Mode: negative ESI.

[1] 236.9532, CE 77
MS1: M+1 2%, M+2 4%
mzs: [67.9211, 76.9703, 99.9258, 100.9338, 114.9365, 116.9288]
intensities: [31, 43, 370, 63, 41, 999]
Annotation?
Likely inorganic or metal-containing ion. This scan alone may not settle the call. Elutes at 15.6 min.

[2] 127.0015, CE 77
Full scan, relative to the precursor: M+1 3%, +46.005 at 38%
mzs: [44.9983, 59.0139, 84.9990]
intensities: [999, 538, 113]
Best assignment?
Reads as salt cluster ion (C3H4O4Na-). Elutes at 15.7 min.

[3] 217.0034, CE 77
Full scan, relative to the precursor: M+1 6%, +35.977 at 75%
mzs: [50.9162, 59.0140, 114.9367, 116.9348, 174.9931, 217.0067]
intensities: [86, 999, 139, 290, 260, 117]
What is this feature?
Precursor loses C2H2O to 174.9931. Candidate ion formulas, none certain: C4H11O6P2- (56% of fragment height). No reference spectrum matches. Elutes at 15.7 min.

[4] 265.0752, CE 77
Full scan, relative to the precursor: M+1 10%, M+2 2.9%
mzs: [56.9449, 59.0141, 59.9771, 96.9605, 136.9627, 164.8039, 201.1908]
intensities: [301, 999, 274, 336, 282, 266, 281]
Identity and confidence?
Ion formula probably C10H17O6S-. Some main peaks are unassigned, so the spectrum may be mixed. Elutes at 15.7 min.

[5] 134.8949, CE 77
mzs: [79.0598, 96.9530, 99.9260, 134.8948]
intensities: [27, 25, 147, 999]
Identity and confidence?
Likely inorganic or metal-containing ion. This scan alone may not settle the call. The spectrum may be mixed. Elutes at 15.7 min.

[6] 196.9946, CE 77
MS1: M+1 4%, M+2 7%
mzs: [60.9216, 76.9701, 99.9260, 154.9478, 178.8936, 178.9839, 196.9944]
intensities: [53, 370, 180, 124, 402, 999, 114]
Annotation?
Likely inorganic or metal-containing ion. Elutes at 15.7 min.

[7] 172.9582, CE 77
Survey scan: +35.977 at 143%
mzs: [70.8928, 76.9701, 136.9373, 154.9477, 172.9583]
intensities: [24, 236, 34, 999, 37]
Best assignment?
Ion formula probably C2H5O5S2-. This scan alone may not settle the call. Elutes at 15.7 min.
Fragment ions: 76.9701: CHO2S- (loss of CH4O3S); 154.9477: C2H3O4S2- (loss of H2O); 172.9583: precursor

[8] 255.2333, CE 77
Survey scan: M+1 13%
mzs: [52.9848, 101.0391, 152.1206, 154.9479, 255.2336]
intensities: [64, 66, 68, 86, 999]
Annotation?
Composition C16H31O2-; not identified further. Elutes at 15.7 min.

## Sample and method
MS platform: Thermo Orbitrap Exploris 240
Preparation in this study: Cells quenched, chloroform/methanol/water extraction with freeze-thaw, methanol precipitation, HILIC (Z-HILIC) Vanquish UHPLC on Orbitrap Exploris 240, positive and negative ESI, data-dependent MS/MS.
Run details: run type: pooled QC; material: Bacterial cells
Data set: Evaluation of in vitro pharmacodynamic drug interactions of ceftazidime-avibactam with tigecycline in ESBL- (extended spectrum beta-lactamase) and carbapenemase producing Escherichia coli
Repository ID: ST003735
